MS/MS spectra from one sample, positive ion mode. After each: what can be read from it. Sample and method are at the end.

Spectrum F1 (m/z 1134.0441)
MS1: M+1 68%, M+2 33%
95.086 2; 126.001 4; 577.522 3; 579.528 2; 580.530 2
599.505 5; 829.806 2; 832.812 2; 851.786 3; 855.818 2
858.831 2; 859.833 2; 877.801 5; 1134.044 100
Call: Composition C73H138NaO6+; not identified further. This ion alone may not settle the call. RT 18.7 min. Collision energy 25.

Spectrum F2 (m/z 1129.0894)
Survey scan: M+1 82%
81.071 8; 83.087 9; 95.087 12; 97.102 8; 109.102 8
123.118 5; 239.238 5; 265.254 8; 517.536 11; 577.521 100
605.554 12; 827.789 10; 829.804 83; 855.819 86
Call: Composition C73H142NO6+; not identified further. RT 18.7 min. Collision energy 25.

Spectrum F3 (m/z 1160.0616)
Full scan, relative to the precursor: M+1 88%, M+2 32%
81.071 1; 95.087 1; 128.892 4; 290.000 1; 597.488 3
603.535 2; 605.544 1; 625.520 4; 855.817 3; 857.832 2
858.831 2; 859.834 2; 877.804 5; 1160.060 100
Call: Tentative composition C75H140NaO6+. This ion alone may not settle the call. RT 18.7 min. Collision energy 25.

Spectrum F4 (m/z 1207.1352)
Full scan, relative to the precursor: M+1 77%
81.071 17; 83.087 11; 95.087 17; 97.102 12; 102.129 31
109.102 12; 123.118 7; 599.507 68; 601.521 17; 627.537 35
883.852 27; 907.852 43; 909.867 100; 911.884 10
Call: Tentative composition C77H149NNaO6+. This ion alone may not settle the call. Confidence 0.71. RT 18.7 min. Collision energy 25.
Fragment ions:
  m/z 81.071 C6H9+
  m/z 83.087 C6H11+
  m/z 95.087 C7H11+
  m/z 97.102 C7H13+
  m/z 102.129 C6H16N+
  m/z 109.102 C8H13+
  m/z 123.118 C9H15+
  m/z 907.852 C59H112NaO4+
  m/z 909.867 C59H114NaO4+

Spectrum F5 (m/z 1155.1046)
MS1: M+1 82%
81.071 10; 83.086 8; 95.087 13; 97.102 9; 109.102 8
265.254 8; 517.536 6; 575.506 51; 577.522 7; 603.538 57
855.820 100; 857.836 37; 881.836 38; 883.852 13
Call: Composition C75H144NO6+; not identified further. RT 18.7 min. Collision energy 25.

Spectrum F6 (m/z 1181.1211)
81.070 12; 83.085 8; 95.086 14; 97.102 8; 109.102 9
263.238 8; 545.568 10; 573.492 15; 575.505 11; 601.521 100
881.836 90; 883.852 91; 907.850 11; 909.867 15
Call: Composition C77H146NO6+; not identified further. RT 18.7 min. Collision energy 25.

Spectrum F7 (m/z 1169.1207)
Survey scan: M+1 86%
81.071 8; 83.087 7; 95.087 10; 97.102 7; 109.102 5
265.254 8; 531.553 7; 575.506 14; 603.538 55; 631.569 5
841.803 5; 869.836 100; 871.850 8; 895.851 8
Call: Ion C76H146NO6+, likely [M+NH4]+ of C76H142O6; structure open. Likely class: Glycerolipids. Confidence 0.86. RT 18.8 min. Collision energy 25.
Fragment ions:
  m/z 81.071 C6H9+
  m/z 83.087 C6H11+
  m/z 95.087 C7H11+
  m/z 97.102 C7H13+
  m/z 109.102 C8H13+
  m/z 869.836 C58H109O4+

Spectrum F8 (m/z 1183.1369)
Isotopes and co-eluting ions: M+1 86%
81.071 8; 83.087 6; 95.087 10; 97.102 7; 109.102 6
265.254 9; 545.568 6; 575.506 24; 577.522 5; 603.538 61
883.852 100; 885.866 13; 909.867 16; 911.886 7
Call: Tentative composition C77H148NO6+. RT 18.8 min. Collision energy 25.

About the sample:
Acquired on: Thermo Q Exactive Plus Orbitrap
This injection: run type: pooled QC; method: positive mode, reversed phase C18; material: Liver; chromatography: Reversed phase; ACQUITY UPLC CSH C18 (100 x 2.1mm,1.7um)
Dataset: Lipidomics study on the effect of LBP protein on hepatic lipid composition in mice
